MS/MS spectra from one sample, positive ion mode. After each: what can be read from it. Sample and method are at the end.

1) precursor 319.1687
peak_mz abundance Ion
106.0662 146 C7H8N+
108.0819 24
120.0823 31
124.0768 53 C7H10NO+ (C10H13NO3 lost)
132.0821 41 C9H10N+ (C8H13NO4 lost)
134.0614 124 C8H8NO+ (C9H15NO3 lost)
135.0693 51
136.0768 31
148.0771 1000 C9H10NO+ (C8H13NO3 lost)
149.0849 34
166.0879 828 C9H12NO2+ (C8H11NO2 lost)
176.0726 61 C10H10NO2+ (C7H13NO2 lost)
194.0831 416 C10H12NO3+ (C7H11NO lost)
231.1516 26
273.1622 253 C16H21N2O2+ (CH2O2 lost)
291.1736 52 C16H23N2O3+ (CO lost)
301.1575 214 C17H21N2O3+ (H2O lost)
319.1673 67 precursor
Call: Ion C17H23N2O4+, likely [M+H]+ of C17H22N2O4; structure open. This scan alone may not settle the call. Eluted at 290 s.

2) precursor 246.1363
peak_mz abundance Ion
81.0707 350 C6H9+ (C5H11NO5 lost)
85.0655 162 C5H9O+ (C6H11NO4 lost)
107.0867 287 C8H11+ (C3H9NO5 lost)
109.0659 1000 C7H9O+ (C4H11NO4 lost)
111.0452 121 C6H7O2+ (C5H13NO3 lost)
123.0814 189 C8H11O+ (C3H9NO4 lost)
123.1183 221 C9H15+ (C2H5NO5 lost)
125.0972 94 C8H13O+ (C3H7NO4 lost)
135.0818 410 C9H11O+ (C2H9NO4 lost)
147.1182 85
165.1287 79
169.0876 734 C9H13O3+ (C2H7NO2 lost)
175.1133 103
183.1398 115
193.1241 525
211.1350 286
229.1099 221 C11H17O5+ (NH3 lost)
229.1454 216
Call: Ion C11H20NO5+, likely [M+NH4]+ of C11H16O5; structure open. This scan alone may not settle the call. Eluted at 291 s.

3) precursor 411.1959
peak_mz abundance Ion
89.1080 43 C4H13N2+
91.0550 44 C7H7+
97.0657 46 C6H9O+
107.0499 55 C7H7O+
117.0346 127 C8H5O+
119.0503 91 C8H7O+
145.0297 449 C9H5O2+
147.0453 493 C9H7O2+
149.0612 64 C9H9O2+
177.0564 1000 C10H9O3+
180.1035 149 C10H14NO2+
218.1190 52 C13H16NO2+ (C10H11NO3 lost)
235.1470 303
261.1267 51
265.1582 199
266.0774 44
331.4026 44
411.1901 72 precursor
Call: Ion C23H27N2O5+, likely [M+H]+ of C23H26N2O5; structure open. This scan alone may not settle the call. Eluted at 292 s.
Possible structures for C23H26N2O5 [M+H]+ (probability): COc1cc(C=CC(=O)NCCCCNC(=O)C=Cc2ccc(O)cc2)ccc1O: 0.10; Coumaroyl feruloylputrescine, COc1cc(C=CC(=O)N(CCCCN)C(=O)C=Cc2ccc(O)cc2)ccc1O: 0.05; other: 0.85

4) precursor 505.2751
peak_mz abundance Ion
79.0549 46 C6H7+
83.0863 85 C6H11+
107.0501 713 C7H7O+
108.0818 573 C7H10N+
126.0926 75 C7H12NO+
150.0927 248 C9H12NO+
166.0878 53 C9H12NO2+
168.1035 1000 C9H14NO2+
180.1036 69 C10H14NO2+
214.1245 226 C14H16NO+
233.1665 79 C14H21N2O+
272.1301 97 C16H18NO3+
274.1461 472 C16H20NO3+
275.1778 259
293.1885 246
339.2098 46
399.2311 814
505.2738 655 precursor
Call: Best ion formula, uncertain: C30H37N2O5+. This scan alone may not settle the call. Eluted at 293 s.

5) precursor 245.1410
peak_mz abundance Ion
55.0186 195 C3H3O+ (C9H18O4 lost)
67.0550 253 C5H7+ (C7H14O5 lost)
81.0707 141 C6H9+ (C6H12O5 lost)
83.0498 408 C5H7O+ (C7H14O4 lost)
83.0863 150 C6H11+ (C6H10O5 lost)
93.0708 200 C7H9+ (C5H12O5 lost)
107.0867 151 C8H11+ (C4H10O5 lost)
111.0452 1000 C6H7O2+ (C6H14O3 lost)
111.0813 260 C7H11O+ (C5H10O4 lost)
135.1180 203 C10H15+ (C2H6O5 lost)
145.1028 176 C11H13+ (CH8O5 lost)
153.1286 233 C10H17O+ (C2H4O4 lost)
163.1134 571 C11H15O+ (CH6O4 lost)
173.0977 149 C12H13O+ (H8O4 lost)
181.1240 719 C11H17O2+ (CH2O2 + H2O lost)
191.1085 749 C12H15O2+ (3 H2O lost)
209.1191 219 C12H17O3+ (2 H2O lost)
227.1299 855 C12H19O4+ (H2O lost)
Call: Ion formula C12H21O5+; adduct and structure open. This scan alone may not settle the call. Eluted at 293 s.

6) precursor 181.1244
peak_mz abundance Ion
55.0186 75 C3H3O+ (C8H14O lost)
67.0549 125 C5H7+ (C6H10O2 lost)
79.0550 167 C6H7+ (C5H10O2 lost)
83.0499 309 C5H7O+ (C6H10O lost)
91.0550 79 C7H7+ (C4H10O2 lost)
93.0707 185 C7H9+ (C4H8O2 lost)
99.9365 62
107.0865 96 C8H11+ (C3H6O2 lost)
111.0816 212 C7H11O+ (C4H6O lost)
111.9693 107
116.9729 255
121.1024 226 C9H13+ (C2H4O2 lost)
123.0817 1000 C8H11O+ (C3H6O lost)
135.1181 100 C10H15+ (CH2O2 lost)
139.9890 73
145.1024 77 C11H13+ (2 H2O lost)
163.1134 75 C11H15O+ (H2O lost)
181.1238 182 precursor
Call: Best ion formula, uncertain: C11H17O2+. This scan alone may not settle the call. Eluted at 293 s.

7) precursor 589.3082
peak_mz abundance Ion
120.0821 25
136.0773 178 C8H10NO+
164.0723 189 C9H10NO2+
180.1037 51 C10H14NO2+
211.1249 52 C14H15N2+
225.1406 55 C15H17N2+
269.1309 40
283.1464 45
343.1683 1000
344.1734 20
346.1944 54
464.2227 42
465.2283 22
466.2362 35
467.2439 22
589.3072 587 precursor
Call: Tentatively C=CC1=C(C)C(CC2=NC(=Cc3[nH]c(CC4NC(=O)C(C)=C4CC)c(C)c3CCC(=O)O)C(CCC(=O)O)=C2C)NC1=O (C33H40N4O6, [M+H]+). Class: Tetrapyrroles and derivatives. Eluted at 293 s.
Possible structures for C33H40N4O6 [M+H]+ (probability): C=CC1=C(C)C(CC2=NC(=Cc3[nH]c(CC4NC(=O)C(C)=C4CC)c(C)c3CCC(=O)O)C(CCC(=O)O)=C2C)NC1=O: 0.64; other: 0.36

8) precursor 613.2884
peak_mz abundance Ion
81.0707 186 C6H9+
126.0233 685 C2H8NO3S+
145.1028 117 C11H13+
157.1026 154 C12H13+
185.1346 118
199.1492 127 C15H19+
208.0657 160 C7H14NO4S+
209.1348 171
213.1649 103 C16H21+
227.1451 103
319.2442 191
337.2563 374
365.1486 96
375.4385 106
462.2713 1000
480.2821 555
498.2928 359 C23H48NO6S2+ (C3HNO4 lost)
516.3015 101 C26H46NO7S+ (H3NO3S lost)
Call: Tentatively 3-Sulfocholyltaurine, CC(CCC(=O)NCCS(=O)(=O)O)C1CCC2C3C(O)CC4CC(OS(=O)(=O)O)CCC4(C)C3CC(O)C12C or a related isomer (C26H45NO10S2, [M+NH4]+). Class: Steroids and steroid derivatives. Eluted at 294 s.
Possible structures for C26H45NO10S2 [M+NH4]+ (probability): 3-Sulfocholyltaurine, CC(CCC(=O)NCCS(=O)(=O)O)C1CCC2C3C(O)CC4CC(OS(=O)(=O)O)CCC4(C)C3CC(O)C12C: 0.26; CC(CCC(=O)NCCS(=O)(=O)O)C1CCC2C3C(OS(=O)(=O)O)CC4CC(O)CCC4(C)C3CC(O)C12C: 0.16; other: 0.58

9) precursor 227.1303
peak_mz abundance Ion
55.0186 166 C3H3O+ (C9H16O3 lost)
67.0550 306 C5H7+ (C7H12O4 lost)
81.0707 276 C6H9+ (C6H10O4 lost)
83.0499 491 C5H7O+ (C7H12O3 lost)
93.0707 323 C7H9+ (C5H10O4 lost)
107.0865 257 C8H11+ (C4H8O4 lost)
111.0452 1000 C6H7O2+ (C6H12O2 lost)
111.0812 309 C7H11O+ (C5H8O3 lost)
121.1025 302 C9H13+ (C3H6O4 lost)
123.0817 562 C8H11O+ (C4H8O3 lost)
145.1028 216 C11H13+ (CH6O4 lost)
149.0973 170 C10H13O+ (C2H6O3 lost)
153.1288 420 C10H17O+ (C2H2O3 lost)
163.1133 541 C11H15O+ (CH2O2 + H2O lost)
169.0877 273 C9H13O3+ (C3H6O lost)
181.1242 509 C11H17O2+ (CH2O2 lost)
191.1088 529 C12H15O2+ (2 H2O lost)
227.1278 293 precursor
Call: Ion C12H19O4+, likely [M+H]+ of C12H18O4; structure open. This scan alone may not settle the call. Eluted at 294 s.

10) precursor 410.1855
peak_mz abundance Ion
79.0551 29
91.0553 51 C7H7+
107.0502 1000 C7H7O+
119.0503 210 C8H7O+
213.0930 528 C14H13O2+ (C6H15NO6 lost)
Call: Ion C20H28NO8+, likely [M+NH4]+ of C20H24O8; structure open. This scan alone may not settle the call. Eluted at 294 s.

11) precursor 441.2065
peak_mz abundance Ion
72.0815 30
89.0394 36
117.0346 199 C8H5O+
145.0299 528 C9H5O2+
149.0615 63 C9H9O2+ from *C=Cc1ccc(O)c(OC)c1
177.0563 1000 C10H9O3+ feruloyl acylium
248.1305 35
265.1571 322
291.1371 33
441.2044 35 precursor
Call: [M+H]+ of C24H28N2O6, probably Diferuloyl putrescine, COc1cc(C=CC(=O)NCCCCNC(=O)C=Cc2ccc(O)c(OC)c2)ccc1O. Class: Cinnamic acids and derivatives. This scan alone may not settle the call. Eluted at 295 s.
Possible structures for C24H28N2O6 [M+H]+ (probability): Diferuloyl putrescine, COc1cc(C=CC(=O)NCCCCNC(=O)C=Cc2ccc(O)c(OC)c2)ccc1O: 0.77; other: 0.23

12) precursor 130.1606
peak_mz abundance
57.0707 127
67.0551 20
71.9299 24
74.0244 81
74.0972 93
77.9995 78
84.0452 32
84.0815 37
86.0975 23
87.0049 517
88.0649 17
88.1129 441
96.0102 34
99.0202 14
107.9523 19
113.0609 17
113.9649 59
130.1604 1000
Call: Ion formula C8H20N+; adduct and structure open. This scan alone may not settle the call. Eluted at 296 s.

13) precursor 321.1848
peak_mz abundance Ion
55.0551 270 C4H7+
83.0863 402 C6H11+
97.0660 43 C6H9O+
99.0812 46 C6H11O+
108.0819 1000 C7H10N+
122.0977 36
126.0926 370 C7H12NO+ (C10H13NO3 lost)
134.0975 57 C9H12N+ (C8H13NO4 lost)
136.0772 463 C8H10NO+ (C9H15NO3 lost)
150.0929 747 C9H12NO+ (C8H13NO3 lost)
168.1037 690 C9H14NO2+ (C8H11NO2 lost)
178.0880 371 C10H12NO2+ (C7H13NO2 lost)
196.0990 307 C10H14NO3+ (C7H11NO lost)
233.1675 64 C14H21N2O+ (C3H4O3 lost)
275.1779 259 C16H23N2O2+ (CH2O2 lost)
293.1877 107 C16H25N2O3+ (CO lost)
303.1738 421 C17H23N2O3+ (H2O lost)
321.1837 197 precursor
Call: Ion C17H25N2O4+, likely [M+H]+ of C17H24N2O4; structure open. This scan alone may not settle the call. Eluted at 299 s.

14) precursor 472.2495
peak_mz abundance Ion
108.0457 57 C6H6NO+
120.0819 44 C8H10N+
124.0770 102 C7H10NO+
138.0932 49 C8H12NO+
168.0671 58 C8H10NO3+
180.1037 1000 C10H14NO2+
303.1732 245
347.1634 233
472.2470 95 precursor
Call: Best ion formula, uncertain: C25H34N3O6+. This scan alone may not settle the call. Eluted at 300 s.

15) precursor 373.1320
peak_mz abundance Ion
71.0135 99 C3H3O2+
81.0707 62 C6H9+
91.0554 79 C7H7+
107.0501 129 C7H7O+
121.0657 60 C8H9O+
123.0455 88 C7H7O2+
135.0450 123 C8H7O2+
146.0376 87
147.0458 85 C9H7O2+
150.0695 113
151.0406 1000 C8H7O3+
153.0562 114 C8H9O3+
177.0567 161 C10H9O3+ (C10H12O4 lost)
178.0643 411
179.0714 68 C10H11O3+ (C10H10O4 lost)
195.0673 119 C10H11O4+ (C10H10O3 lost)
196.0753 460
203.0726 68 C12H11O3+ (C8H10O4 lost)
Call: Ion C20H21O7+, likely [M+H]+ of C20H20O7; structure open. Eluted at 302 s.
Possible structures for C20H20O7 [M+H]+ (probability): COc1cc(C(=O)C(CO)Oc2ccc(C=CC=O)cc2OC)ccc1O (in silico): 0.18; other: 0.82

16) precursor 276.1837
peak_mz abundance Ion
69.0705 121 C5H9+
83.0862 82 C6H11+ (C7H15NO5 lost)
95.0867 65 C7H11+ (C6H15NO5 lost)
101.0609 72 C5H9O2+ (C8H17NO3 lost)
109.1022 92 C8H13+ (C5H13NO5 lost)
111.0816 130 C7H11O+ (C6H15NO4 lost)
119.0859 64 C9H11+ (C4H15NO5 lost)
135.1180 78 C10H15+ (C3H11NO5 lost)
137.0979 91 C9H13O+ (C4H13NO4 lost)
149.1339 201 C11H17+ (C2H9NO5 lost)
153.1289 197 C10H17O+ (C3H9NO4 lost)
177.1294 355 C12H17O+ (CH9NO4 lost)
195.1398 1000 C12H19O2+ (CH7NO3 lost)
205.1226 71 C13H17O2+ (H9NO3 lost)
213.1507 337 C12H21O3+ (CH5NO2 lost)
223.1352 140 C13H19O3+ (2 H2O + NH3 lost)
241.1455 97 C13H21O4+ (H2O + NH3 lost)
259.1567 132 C13H23O5+ (NH3 lost)
Call: Ion C13H26NO5+, likely [M+NH4]+ of C13H22O5; structure open. This scan alone may not settle the call. Eluted at 302 s.

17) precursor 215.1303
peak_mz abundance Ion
55.0549 74 C4H7+ (C7H12O4 lost)
57.0343 78 C3H5O+ (C8H14O3 lost)
59.0499 108 C3H7O+ (C8H12O3 lost)
67.0550 91 C5H7+ (C6H12O4 lost)
69.0707 134 C5H9+ (C6H10O4 lost)
73.0655 67 C4H9O+ (C7H10O3 lost)
74.0971 123
79.0550 166 C6H7+ (C5H12O4 lost)
81.0708 86 C6H9+ (C5H10O4 lost)
83.0501 61 C5H7O+ (C6H12O3 lost)
95.0862 221 C7H11+ (C4H8O4 lost)
97.0658 1000 C6H9O+ (C5H10O3 lost)
99.0449 352 C5H7O2+ (C6H12O2 lost)
101.0607 114 C5H9O2+ (C6H10O2 lost)
109.1021 85 C8H13+ (C3H6O4 lost)
111.0814 55 C7H11O+ (C4H8O3 lost)
123.0817 207 C8H11O+ (C3H8O3 lost)
137.0978 90 C9H13O+ (C2H6O3 lost)
Call: Best ion formula, uncertain: C11H19O4+. This scan alone may not settle the call. Eluted at 305 s.

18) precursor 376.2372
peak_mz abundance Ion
55.0550 123 C4H7+
57.0344 124 C3H5O+
67.0549 170 C5H7+
79.0551 118 C6H7+
95.0866 137 C7H11+
97.0659 689 C6H9O+
99.0451 1000 C5H7O2+
101.0607 305 C5H9O2+
109.0660 120 C7H9O+
113.0607 187 C6H9O2+
115.0764 237 C6H11O2+
123.0815 338 C8H11O+
137.0974 150 C9H13O+
157.0876 398 C8H13O3+
169.0881 129 C9H13O3+
305.1782 129 C18H25O4+ (H9NO3 lost)
323.1879 145 C18H27O5+ (2 H2O + NH3 lost)
341.1989 181 C18H29O6+ (H2O + NH3 lost)
Call: Ion C18H34NO7+, likely [M+NH4]+ of C18H30O7; structure open. This scan alone may not settle the call. Eluted at 306 s.

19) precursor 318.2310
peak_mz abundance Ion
55.0550 47 C4H7+
57.0343 87 C3H5O+
69.0707 43 C5H9+
73.0655 89 C4H9O+
79.0551 40
95.0863 106 C7H11+
97.0658 493 C6H9O+
99.0451 1000 C5H7O2+
101.0607 110 C5H9O2+
109.0659 76 C7H9O+
109.1021 35
111.0453 41 C6H7O2+
115.0766 185 C6H11O2+
123.0817 70 C8H11O+ (C8H21NO4 lost)
125.0611 36
137.0979 50 C9H13O+ (C7H19NO4 lost)
157.0876 535 C8H13O3+ (C8H19NO2 lost)
301.1664 37
Call: Best ion formula, uncertain: C16H32NO5+. This scan alone may not settle the call. Eluted at 307 s.

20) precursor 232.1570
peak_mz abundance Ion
55.0551 37
57.0343 69 C3H5O+ (C8H17NO3 lost)
59.0500 55 C3H7O+ (C8H15NO3 lost)
67.0551 43 C5H7+ (C6H15NO4 lost)
69.0706 71 C5H9+ (C6H13NO4 lost)
79.0550 64 C6H7+ (C5H15NO4 lost)
95.0865 176 C7H11+ (C4H11NO4 lost)
97.0658 1000 C6H9O+ (C5H13NO3 lost)
99.0450 267 C5H7O2+ (C6H15NO2 lost)
101.0607 149 C5H9O2+ (C6H13NO2 lost)
109.1022 87 C8H13+ (C3H9NO4 lost)
115.0766 29
123.0817 128 C8H11O+ (C3H11NO3 lost)
125.0606 32
137.0979 105 C9H13O+ (C2H9NO3 lost)
139.0771 28
157.0875 41 C8H13O3+ (C3H9NO lost)
215.1304 60 C11H19O4+ (NH3 lost)
Call: Ion C11H22NO4+, likely [M+NH4]+ of C11H18O4; structure open. This scan alone may not settle the call. Eluted at 308 s.

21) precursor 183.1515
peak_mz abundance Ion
55.0550 22
56.9430 84
57.0707 160 C4H9+ (C6H10N2O lost)
72.0815 1000 C4H10N+ (C6H9NO lost)
72.9378 91
85.0656 23
90.9488 42
95.0864 25
97.9697 20
100.0768 37
113.9649 273
123.0816 53 C8H11O+ (C2H8N2 lost)
131.9755 67
141.9603 54
156.1403 89 C9H18NO+ (HCN lost)
159.9708 57
Call: Ion C10H19N2O+, likely [M+H]+ of C10H18N2O; structure open. This scan alone may not settle the call. Eluted at 309 s.

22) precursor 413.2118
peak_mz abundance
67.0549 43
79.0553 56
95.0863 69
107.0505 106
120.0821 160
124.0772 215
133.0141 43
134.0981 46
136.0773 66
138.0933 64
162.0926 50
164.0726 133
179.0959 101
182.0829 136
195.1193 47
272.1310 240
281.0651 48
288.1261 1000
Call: By mass alone: 138.0933 C8H12NO+, 95.0863 C7H11+, 79.0553 C6H7+. Formula candidates: C20H33N2O5S+, score 0.12; C23H30ClN4O+, score 0.08. Eluted at 311 s.

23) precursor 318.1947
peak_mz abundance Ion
57.0343 92 C3H5O+
59.0498 159 C3H7O+
69.0707 135 C5H9+
79.0550 84 C6H7+
95.0866 228 C7H11+
97.0658 1000 C6H9O+
99.0450 846 C5H7O2+
101.0608 475 C5H9O2+
109.0659 98 C7H9O+
109.1021 88 C8H13+
113.0608 82 C6H9O2+
115.0766 425 C6H11O2+
123.0818 223 C8H11O+ (C7H17NO5 lost)
125.0610 89 C7H9O2+ (C8H19NO4 lost)
137.0968 149 C9H13O+ (C6H15NO5 lost)
157.0875 325 C8H13O3+ (C7H15NO3 lost)
301.1689 121 C15H25O6+ (NH3 lost)
318.1939 89 precursor
Call: Ion C15H28NO6+, likely [M+NH4]+ of C15H24O6; structure open. This scan alone may not settle the call. Eluted at 312 s.

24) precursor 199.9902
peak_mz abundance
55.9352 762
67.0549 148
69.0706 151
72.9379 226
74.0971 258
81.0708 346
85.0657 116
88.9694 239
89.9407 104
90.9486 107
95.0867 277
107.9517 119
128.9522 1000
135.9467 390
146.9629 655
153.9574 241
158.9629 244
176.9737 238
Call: Reads as inorganic or metal-containing ion. Eluted at 313 s.

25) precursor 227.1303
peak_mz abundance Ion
55.0550 139 C4H7+ (C8H12O4 lost)
67.0551 137 C5H7+ (C7H12O4 lost)
69.0706 102 C5H9+ (C7H10O4 lost)
79.0550 258 C6H7+ (C6H12O4 lost)
81.0707 225 C6H9+ (C6H10O4 lost)
93.0708 365 C7H9+ (C5H10O4 lost)
95.0501 93 C6H7O+ (C6H12O3 lost)
95.0865 441 C7H11+ (C5H8O4 lost)
107.0499 99 C7H7O+ (C5H12O3 lost)
107.0866 253 C8H11+ (C4H8O4 lost)
117.0711 94 C9H9+ (C3H10O4 lost)
119.0868 93 C9H11+ (C3H8O4 lost)
121.1024 176 C9H13+ (C3H6O4 lost)
135.1182 546 C10H15+ (C2H4O4 lost)
145.1027 292 C11H13+ (CH6O4 lost)
163.1133 604 C11H15O+ (CH2O2 + H2O lost)
181.1241 145 C11H17O2+ (CH2O2 lost)
227.1298 1000 precursor
Call: Ion C12H19O4+, likely [M+H]+ of C12H18O4; structure open. This scan alone may not settle the call. Eluted at 314 s.

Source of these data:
Species: Mus musculus
Mass spectrometer: Q Exactive
Dataset: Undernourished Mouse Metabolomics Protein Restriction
